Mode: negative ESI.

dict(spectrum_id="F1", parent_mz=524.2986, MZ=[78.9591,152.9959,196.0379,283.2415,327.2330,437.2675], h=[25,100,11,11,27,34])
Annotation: Probably LPS 18:0, C24H48NO9P, as [M-H]-. The spectrum may be mixed. Retention time: 566 s. CE 30.
Fragment ions: 78.9591 O3P- | 152.9959 C3H6O5P- | 196.0379 C5H11NO5P- | 283.2415 C21H31- | 437.2675 C21H42O7P- (loss of C3H5NO2)

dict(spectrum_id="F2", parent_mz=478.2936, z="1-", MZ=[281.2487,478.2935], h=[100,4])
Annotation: Tentatively the lipid LPE 18:1 (C23H46NO7P, [M-H]-). Retention time: 570 s. CE 30.
Fragment ions: 281.2487 C18H33O2- | 478.2935 C23H45NO7P- (precursor)

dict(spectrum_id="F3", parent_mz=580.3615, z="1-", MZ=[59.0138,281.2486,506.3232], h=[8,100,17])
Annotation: Tentatively the lipid LPC 18:1 (C26H52NO7P, [M+CH3COO]-). Retention time: 573 s. CE 30.
Fragment ions: 59.0138 C2H3O2- | 281.2486 C18H33O2- | 506.3232 C25H49NO7P- (loss of C3H6O2)

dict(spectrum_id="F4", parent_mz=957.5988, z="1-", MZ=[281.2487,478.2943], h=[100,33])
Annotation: Tentative composition C46H91N2O14P2-. Likely class: Glycerophospholipids. Retention time: 575 s. CE 30.
Fragment ions: 281.2487 C18H33O2-

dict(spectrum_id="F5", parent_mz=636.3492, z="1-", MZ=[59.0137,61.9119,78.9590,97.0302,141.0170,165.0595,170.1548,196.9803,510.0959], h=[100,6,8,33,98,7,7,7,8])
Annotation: Small ions: 97.0302 C5H5O2-, 59.0137 C2H3O2-. Retention time: 576 s. CE 30.

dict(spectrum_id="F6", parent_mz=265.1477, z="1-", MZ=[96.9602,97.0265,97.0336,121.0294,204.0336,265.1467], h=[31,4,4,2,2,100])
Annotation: Tentative composition C12H25O4S-. The call may need more than this one scan. Retention time: 578 s. CE 30.
Fragment ions: 96.9602 HO4S- | 265.1467 C12H25O4S- (precursor)
Structure candidates for C12H26O4S [M-H]-, most likely first: Dodecyl sulfate, CCCCCCCCCCCCOS(=O)(=O)O, p=0.53 | something else, p=0.47

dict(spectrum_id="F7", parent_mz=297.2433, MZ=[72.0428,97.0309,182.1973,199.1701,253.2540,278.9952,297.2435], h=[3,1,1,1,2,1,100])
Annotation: Composition C18H33O3-; not identified further. A better scan would help confirm this. Retention time: 579 s. CE 30.

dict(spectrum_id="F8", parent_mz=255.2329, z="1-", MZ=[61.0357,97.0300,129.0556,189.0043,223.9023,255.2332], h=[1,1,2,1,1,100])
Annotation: Tentative composition C16H31O2-. Possibly formed in the source. Retention time: 580 s. CE 30.

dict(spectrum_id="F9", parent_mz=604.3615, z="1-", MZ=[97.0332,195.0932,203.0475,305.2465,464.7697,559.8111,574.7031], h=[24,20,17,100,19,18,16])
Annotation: Likely formula C28H52NO7P ([M+CH3COO]-, ion C30H55NO9P-). A better scan would help confirm this. Retention time: 580 s. CE 30.
Fragment ions: 203.0475 C8H12O4P- | 305.2465 C20H33O2-

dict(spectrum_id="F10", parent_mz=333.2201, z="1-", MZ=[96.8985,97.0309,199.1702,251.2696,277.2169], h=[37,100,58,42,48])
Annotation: Composition C18H34ClO3-; not identified further. This ion alone may not settle the call. Retention time: 581 s. CE 30.

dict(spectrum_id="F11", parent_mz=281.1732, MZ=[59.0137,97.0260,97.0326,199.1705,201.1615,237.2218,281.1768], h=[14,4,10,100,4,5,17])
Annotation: Tentative composition C14H26NaO4-. This ion alone may not settle the call. Retention time: 581 s. CE 30.
Fragment ions: 59.0137 C2H3O2- | 97.0260 C3H6NaO2- | 199.1705 C12H23O2- (loss of C2H3NaO2) | 281.1768 C14H26NaO4- (precursor)

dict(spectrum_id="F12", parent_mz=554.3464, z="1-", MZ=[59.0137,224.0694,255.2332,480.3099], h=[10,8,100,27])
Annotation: Probably LPC 16:0, C24H50NO7P, as [M+CH3COO]-. Retention time: 582 s. CE 30.
Fragment ions: 59.0137 C2H3O2- | 224.0694 C7H15NO5P- | 255.2332 C16H31O2- | 480.3099 C23H47NO7P- (loss of C3H6O2)

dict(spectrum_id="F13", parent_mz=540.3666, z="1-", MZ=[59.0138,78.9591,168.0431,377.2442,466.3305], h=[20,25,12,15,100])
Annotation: Tentatively the lipid PC O-16:0 (C24H52NO6P, [M+CH3COO]-). Retention time: 586 s. CE 30.
Fragment ions: 59.0138 C2H3O2- | 78.9591 O3P- | 168.0431 C4H11NO4P- | 377.2442 C19H38O5P- | 466.3305 C23H49NO6P- (loss of C3H6O2)

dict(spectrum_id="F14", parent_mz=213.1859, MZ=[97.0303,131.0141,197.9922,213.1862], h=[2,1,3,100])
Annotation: Tentative composition C13H25O2-. A better scan would help confirm this. Retention time: 587 s. CE 30.

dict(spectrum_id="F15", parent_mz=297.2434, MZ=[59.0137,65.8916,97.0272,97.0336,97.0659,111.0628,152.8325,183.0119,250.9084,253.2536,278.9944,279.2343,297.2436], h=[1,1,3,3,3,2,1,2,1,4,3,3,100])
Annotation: Likely formula C18H34O3 ([M-H]-, ion C18H33O3-). Retention time: 589 s. CE 30.

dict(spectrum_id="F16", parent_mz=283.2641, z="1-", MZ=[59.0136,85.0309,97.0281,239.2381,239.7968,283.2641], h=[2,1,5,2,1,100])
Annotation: Likely formula C18H36O2 ([M-H]-, ion C18H35O2-). Retention time: 590 s. CE 30.

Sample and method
Sample origin: Mus musculus
MS platform: Thermo Q Exactive Plus Orbitrap
Sample: strain: N2A Piezo1 knockout cell line; time: 48 hours after transfection; method: negative ionization, reversed phase lipidomics; material: Neuro2A cells; chromatography: Reversed phase; Agilent InfinityLab Poroshell 120 EC-C18 (100 x 3mm,2.7um)
Title: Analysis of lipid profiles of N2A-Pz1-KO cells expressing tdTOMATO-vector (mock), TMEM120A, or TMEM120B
